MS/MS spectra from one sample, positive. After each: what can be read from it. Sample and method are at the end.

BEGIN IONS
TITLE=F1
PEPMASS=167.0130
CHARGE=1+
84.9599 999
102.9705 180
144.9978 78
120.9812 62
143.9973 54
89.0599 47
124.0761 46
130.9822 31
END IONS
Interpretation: Reads as inorganic or metal-containing ion. It comes off at 25 s.

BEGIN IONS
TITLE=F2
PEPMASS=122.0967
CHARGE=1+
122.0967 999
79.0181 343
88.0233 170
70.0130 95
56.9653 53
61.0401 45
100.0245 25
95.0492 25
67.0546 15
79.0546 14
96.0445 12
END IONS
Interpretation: Ion formula probably C8H12N+. A better scan would help confirm this. It comes off at 26 s.

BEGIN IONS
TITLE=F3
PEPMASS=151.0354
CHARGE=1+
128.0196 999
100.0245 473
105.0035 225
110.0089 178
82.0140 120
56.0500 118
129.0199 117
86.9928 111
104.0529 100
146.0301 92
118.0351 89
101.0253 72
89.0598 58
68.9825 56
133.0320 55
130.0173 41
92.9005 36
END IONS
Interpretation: Probably not a sample metabolite as such: magnesium adduct ion, MgC5H7N2O2+. It comes off at 27 s.

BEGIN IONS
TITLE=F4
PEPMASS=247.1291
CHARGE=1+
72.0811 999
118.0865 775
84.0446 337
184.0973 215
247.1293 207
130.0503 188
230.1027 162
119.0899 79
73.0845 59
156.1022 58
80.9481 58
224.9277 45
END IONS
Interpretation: [M+H]+ of C10H18N2O5, probably gamma-glutamylvaline, CC(C)C(NC(=O)CCC(N)C(=O)O)C(=O)O. Likely class: Carboxylic acids and derivatives. It comes off at 28 s.
Assigned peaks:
  72.0811 C4H10N+ valine immonium
  84.0446 C4H6NO+
  118.0865 C5H12NO2+
  130.0503 C5H8NO3+
  156.1022 C8H14NO2+
  184.0973 C9H14NO3+
  230.1027 C10H16NO5+
  247.1293 C10H19N2O5+ (precursor)
Candidates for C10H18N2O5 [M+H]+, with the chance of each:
  gamma-glutamylvaline, CC(C)C(NC(=O)CCC(N)C(=O)O)C(=O)O 0.70
  2-amino-5-[[(1S)-1-carboxybutyl]amino]-5-oxopentanoic acid, CCCC(NC(=O)CCC(N)C(=O)O)C(=O)O 0.04
  not listed 0.26

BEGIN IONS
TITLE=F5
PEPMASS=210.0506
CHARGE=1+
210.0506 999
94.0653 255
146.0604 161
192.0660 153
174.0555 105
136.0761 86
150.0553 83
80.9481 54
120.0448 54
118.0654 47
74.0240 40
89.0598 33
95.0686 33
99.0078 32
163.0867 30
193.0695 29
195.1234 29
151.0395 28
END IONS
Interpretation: Low-mass fragments fit 99.0078 C4H3O3+, 89.0598 C4H9O2+, 74.0240 C2H4NO2+. It comes off at 30 s.

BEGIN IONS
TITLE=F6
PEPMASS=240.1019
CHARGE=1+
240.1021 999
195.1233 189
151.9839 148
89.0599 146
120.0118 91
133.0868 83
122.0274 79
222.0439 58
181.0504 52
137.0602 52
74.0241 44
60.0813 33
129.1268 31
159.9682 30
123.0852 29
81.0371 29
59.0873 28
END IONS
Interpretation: Low-mass fragments fit 137.0602 C8H9O2+, 133.0868 C6H13O3+, 89.0599 C4H9O2+, 74.0241 C2H4NO2+, 60.0813 C3H10N+. Possible markers: 133.0868 (polyethylene glycol unit), 89.0599 (polyethylene glycol unit). It comes off at 30 s.

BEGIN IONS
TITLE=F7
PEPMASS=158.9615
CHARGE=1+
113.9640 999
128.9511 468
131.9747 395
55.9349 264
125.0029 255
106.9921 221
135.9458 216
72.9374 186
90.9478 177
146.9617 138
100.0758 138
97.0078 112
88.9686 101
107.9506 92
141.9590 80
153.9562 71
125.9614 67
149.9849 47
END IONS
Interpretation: Reads as inorganic or metal-containing ion. It comes off at 31 s.

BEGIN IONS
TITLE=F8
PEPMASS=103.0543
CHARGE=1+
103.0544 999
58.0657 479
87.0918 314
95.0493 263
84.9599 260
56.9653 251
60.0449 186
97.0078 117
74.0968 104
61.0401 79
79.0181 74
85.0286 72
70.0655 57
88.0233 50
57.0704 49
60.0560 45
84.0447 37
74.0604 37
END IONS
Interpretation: No confident match or formula. It comes off at 31 s.

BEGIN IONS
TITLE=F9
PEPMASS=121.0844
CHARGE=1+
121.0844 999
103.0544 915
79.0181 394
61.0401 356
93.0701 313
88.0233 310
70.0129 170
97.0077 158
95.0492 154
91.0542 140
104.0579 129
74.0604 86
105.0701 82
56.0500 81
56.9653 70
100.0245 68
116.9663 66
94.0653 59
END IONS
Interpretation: Ion formula probably C8H10N+. The selected precursor is its M+1 isotope peak. It comes off at 33 s.

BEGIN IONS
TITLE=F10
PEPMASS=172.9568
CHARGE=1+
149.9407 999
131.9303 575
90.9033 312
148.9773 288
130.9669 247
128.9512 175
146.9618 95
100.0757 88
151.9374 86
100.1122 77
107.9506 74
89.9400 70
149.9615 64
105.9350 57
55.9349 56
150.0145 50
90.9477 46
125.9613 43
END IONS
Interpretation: Reads as inorganic or metal-containing ion. It comes off at 34 s.

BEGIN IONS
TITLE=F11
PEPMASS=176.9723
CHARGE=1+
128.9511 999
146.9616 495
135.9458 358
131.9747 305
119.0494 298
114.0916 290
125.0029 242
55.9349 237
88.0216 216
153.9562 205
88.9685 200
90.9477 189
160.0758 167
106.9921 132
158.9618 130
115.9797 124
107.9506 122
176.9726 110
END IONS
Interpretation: Reads as inorganic or metal-containing ion. It comes off at 34 s.

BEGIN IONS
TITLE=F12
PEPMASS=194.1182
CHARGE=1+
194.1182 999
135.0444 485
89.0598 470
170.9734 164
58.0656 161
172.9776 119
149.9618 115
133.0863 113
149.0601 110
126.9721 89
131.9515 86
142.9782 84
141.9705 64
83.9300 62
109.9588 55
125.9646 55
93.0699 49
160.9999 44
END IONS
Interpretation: Ion formula probably C11H16NO2+. It comes off at 36 s.
Assigned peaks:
  58.0656 C3H8N+
  93.0699 C7H9+
  135.0444 C8H7O2+
  149.0601 C9H9O2+
  194.1182 C11H16NO2+ (precursor)
Candidates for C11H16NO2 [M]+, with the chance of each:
  (3-carboxyphenyl)methyl-trimethylazanium, C[N+](C)(C)Cc1cccc(C(=O)O)c1 0.47
  (4-carboxyphenyl)methyl-trimethylazanium, C[N+](C)(C)Cc1ccc(C(=O)O)cc1 0.05
  not listed 0.48

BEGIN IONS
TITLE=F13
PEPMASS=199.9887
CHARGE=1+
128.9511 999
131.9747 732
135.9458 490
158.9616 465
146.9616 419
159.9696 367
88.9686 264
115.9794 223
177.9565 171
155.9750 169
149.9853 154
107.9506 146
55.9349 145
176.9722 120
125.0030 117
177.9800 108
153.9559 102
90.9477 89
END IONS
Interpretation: Reads as inorganic or metal-containing ion. It comes off at 36 s.

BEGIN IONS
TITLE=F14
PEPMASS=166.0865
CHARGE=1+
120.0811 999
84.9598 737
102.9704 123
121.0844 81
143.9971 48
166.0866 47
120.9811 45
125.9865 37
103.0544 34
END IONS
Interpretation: [M+H]+ of C9H11NO2, probably Phenylalanine, NC(Cc1ccccc1)C(=O)O. It comes off at 39 s.
Assigned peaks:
  120.0811 C8H10N+ phenylalanine immonium
  166.0866 C9H12NO2+ (precursor)
Candidates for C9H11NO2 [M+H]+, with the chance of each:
  Phenylalanine, NC(Cc1ccccc1)C(=O)O 0.84
  not listed 0.16

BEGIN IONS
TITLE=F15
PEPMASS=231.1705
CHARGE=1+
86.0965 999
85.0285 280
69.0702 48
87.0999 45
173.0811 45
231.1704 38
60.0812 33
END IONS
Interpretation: C11H23N2O3+; most likely C11H22N2O3 as [M+H]+. No structure assigned. Likely class: Carboxylic acids and derivatives. It comes off at 39 s.
Assigned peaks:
  69.0702 C5H9+
  85.0285 C4H5O2+
  86.0965 C5H12N+
  231.1704 C11H23N2O3+ (precursor)
Candidates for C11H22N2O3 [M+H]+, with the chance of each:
  H-Ile-Val-OH, CCC(C)C(N)C(=O)NC(C(=O)O)C(C)C 0.11
  Leucylvaline, CC(C)CC(N)C(=O)NC(C(=O)O)C(C)C 0.05
  not listed 0.84

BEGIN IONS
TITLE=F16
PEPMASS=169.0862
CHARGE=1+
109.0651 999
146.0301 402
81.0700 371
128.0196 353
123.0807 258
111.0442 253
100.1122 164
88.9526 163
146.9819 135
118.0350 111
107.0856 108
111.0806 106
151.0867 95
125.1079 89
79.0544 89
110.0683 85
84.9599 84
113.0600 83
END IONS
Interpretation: C9H13O3+; most likely C9H12O3 as [M+H]+. No structure assigned. It comes off at 40 s.
Assigned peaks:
  79.0544 C6H7+
  81.0700 C6H9+
  107.0856 C8H11+
  109.0651 C7H9O+
  111.0442 C6H7O2+
  111.0806 C7H11O+
  113.0600 C6H9O2+
  123.0807 C8H11O+
Candidates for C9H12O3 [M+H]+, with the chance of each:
  3,5-dimethyl-5-(2-oxopropyl)furan-2-one, CC(=O)CC1(C)C=C(C)C(=O)O1 0.18
  3-methyl-2-(3-oxobutyl)-2H-furan-5-one, CC(=O)CCC1OC(=O)C=C1C 0.08
  CC(=O)CCC1=C(C)COC1=O (in silico) 0.07
  CC(=O)CC1OC(=O)C(C)=C1C (in silico) 0.03
  not listed 0.64

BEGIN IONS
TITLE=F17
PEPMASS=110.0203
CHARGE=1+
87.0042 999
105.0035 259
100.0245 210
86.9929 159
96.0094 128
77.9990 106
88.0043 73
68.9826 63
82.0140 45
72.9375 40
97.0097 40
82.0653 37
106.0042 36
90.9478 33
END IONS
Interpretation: Probably not a sample metabolite as such: magnesium adduct ion, MgC2H4N3O+. It comes off at 41 s.

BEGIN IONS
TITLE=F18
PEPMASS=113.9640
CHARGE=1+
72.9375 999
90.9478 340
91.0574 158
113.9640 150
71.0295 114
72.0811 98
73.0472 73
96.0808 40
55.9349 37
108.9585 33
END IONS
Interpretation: Probably not a sample metabolite as such: iron adduct ion, FeC2H4NO+. It comes off at 41 s.

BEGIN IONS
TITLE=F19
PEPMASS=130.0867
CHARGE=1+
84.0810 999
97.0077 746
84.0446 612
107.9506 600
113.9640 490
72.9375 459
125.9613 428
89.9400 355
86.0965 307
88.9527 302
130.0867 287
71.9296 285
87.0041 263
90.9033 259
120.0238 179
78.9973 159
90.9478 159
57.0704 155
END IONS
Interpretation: C6H12NO2+; most likely C6H11NO2 as [M+H]+. No structure assigned. Much of the strong signal is not assigned to this ion. It comes off at 42 s.

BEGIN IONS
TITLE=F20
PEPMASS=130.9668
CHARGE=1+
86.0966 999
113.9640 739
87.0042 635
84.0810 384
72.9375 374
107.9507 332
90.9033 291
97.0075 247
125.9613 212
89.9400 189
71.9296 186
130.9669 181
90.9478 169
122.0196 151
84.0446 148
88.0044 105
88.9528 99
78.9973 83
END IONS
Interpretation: Probably not a sample metabolite as such: iron adduct ion, FeC2H5NO2+. It comes off at 42 s.

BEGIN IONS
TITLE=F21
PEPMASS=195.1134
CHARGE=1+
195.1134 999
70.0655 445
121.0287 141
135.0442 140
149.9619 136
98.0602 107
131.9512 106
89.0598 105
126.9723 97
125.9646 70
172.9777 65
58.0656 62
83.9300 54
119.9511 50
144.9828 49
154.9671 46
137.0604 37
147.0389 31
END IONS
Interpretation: [M+H]+ of C10H14N2O2; a weak lead is O=C1C2CCCN2C(=O)C2CCCN12 or something close to it. It comes off at 45 s.
Assigned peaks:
  58.0656 C3H8N+
  70.0655 C4H8N+
  98.0602 C5H8NO+
  121.0287 C7H5O2+
  135.0442 C8H7O2+
  137.0604 C8H9O2+
  195.1134 C10H15N2O2+ (precursor)
Candidates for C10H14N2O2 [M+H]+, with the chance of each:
  O=C1C2CCCN2C(=O)C2CCCN12 0.58
  C=CCC1NC(=O)C2CCCN2C1=O 0.03
  not listed 0.39

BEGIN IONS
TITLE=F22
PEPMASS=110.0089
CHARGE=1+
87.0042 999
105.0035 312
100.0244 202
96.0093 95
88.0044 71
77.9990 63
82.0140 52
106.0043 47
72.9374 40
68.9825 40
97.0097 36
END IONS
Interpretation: Probably not a sample metabolite as such: magnesium adduct ion, MgC3H4NO2+. It comes off at 47 s.

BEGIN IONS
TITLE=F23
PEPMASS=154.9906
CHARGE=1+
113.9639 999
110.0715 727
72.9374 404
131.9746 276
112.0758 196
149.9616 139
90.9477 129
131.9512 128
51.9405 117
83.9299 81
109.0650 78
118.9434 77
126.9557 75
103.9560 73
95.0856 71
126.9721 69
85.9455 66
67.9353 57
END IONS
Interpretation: Reads as inorganic or metal-containing ion. It comes off at 48 s.

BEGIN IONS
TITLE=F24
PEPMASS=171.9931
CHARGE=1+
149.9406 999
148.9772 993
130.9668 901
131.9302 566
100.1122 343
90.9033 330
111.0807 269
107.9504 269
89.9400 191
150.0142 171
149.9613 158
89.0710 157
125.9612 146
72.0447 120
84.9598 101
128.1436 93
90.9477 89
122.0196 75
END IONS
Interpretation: Reads as inorganic or metal-containing ion. It comes off at 50 s.

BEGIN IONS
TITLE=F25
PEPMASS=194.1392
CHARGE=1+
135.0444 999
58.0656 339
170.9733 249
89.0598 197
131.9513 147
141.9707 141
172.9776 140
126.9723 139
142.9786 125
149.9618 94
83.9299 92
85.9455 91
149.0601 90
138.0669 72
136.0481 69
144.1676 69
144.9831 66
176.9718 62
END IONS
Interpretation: Low-mass fragments fit 89.0598 C4H9O2+, 58.0656 C3H8N+. Possible markers: 89.0598 (polyethylene glycol unit). It comes off at 54 s.
